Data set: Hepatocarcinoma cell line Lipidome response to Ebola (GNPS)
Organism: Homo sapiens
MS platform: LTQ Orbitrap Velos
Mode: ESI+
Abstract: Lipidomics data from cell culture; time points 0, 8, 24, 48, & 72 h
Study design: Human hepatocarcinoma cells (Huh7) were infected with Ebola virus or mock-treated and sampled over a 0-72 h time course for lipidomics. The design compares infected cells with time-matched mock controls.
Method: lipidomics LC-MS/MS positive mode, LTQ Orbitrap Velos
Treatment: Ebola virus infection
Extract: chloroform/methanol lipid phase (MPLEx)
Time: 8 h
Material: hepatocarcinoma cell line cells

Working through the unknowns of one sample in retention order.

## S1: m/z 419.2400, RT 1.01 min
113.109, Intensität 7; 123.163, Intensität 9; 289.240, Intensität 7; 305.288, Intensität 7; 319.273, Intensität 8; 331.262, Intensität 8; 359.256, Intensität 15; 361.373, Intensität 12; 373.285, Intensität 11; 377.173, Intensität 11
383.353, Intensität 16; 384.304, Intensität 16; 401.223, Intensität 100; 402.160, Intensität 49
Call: Ion formula probably C22H36NaO6+.

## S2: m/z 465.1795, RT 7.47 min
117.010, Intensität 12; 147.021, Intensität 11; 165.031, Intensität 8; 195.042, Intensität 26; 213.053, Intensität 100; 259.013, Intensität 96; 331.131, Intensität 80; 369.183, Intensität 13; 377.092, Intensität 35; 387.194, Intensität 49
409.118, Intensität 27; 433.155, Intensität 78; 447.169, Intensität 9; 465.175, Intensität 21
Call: Ion formula probably C20H35O8P2+.
Annotated peaks: 465.175: C20H35O8P2+ precursor | 447.169: C20H33O7P2+ | 433.155: C19H31O7P2+ | 409.118: C16H27O8P2+ | 377.092: C15H23O7P2+ | 369.183: C19H30O5P+ | 259.013: C6H13O7P2+ | 195.042: C6H12O5P+ | 165.031: C5H10O4P+ | 147.021: C5H8O3P+

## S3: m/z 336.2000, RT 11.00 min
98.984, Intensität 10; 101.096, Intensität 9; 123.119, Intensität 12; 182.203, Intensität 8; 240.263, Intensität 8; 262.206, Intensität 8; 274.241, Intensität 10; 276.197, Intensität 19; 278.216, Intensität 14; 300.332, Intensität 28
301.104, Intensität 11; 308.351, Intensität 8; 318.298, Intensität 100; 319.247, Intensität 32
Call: Low-mass fragments fit 101.096 C6H13O+.

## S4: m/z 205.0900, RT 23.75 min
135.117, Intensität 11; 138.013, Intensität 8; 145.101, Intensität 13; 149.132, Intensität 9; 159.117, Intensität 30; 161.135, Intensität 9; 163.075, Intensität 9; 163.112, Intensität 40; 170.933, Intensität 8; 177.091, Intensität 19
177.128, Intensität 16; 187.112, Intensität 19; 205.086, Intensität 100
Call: No annotation.

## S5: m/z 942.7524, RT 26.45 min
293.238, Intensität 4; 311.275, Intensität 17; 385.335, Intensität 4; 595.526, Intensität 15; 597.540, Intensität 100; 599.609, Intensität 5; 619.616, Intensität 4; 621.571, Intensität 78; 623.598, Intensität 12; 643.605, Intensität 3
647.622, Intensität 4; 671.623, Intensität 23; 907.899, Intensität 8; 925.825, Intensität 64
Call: Ion formula probably C61H100NO6+.
Annotated peaks: 671.623: C44H81NO3+• | 623.598: C40H79O4+ | 619.616: C45H79+ | 597.540: C44H69+ | 595.526: C44H67+
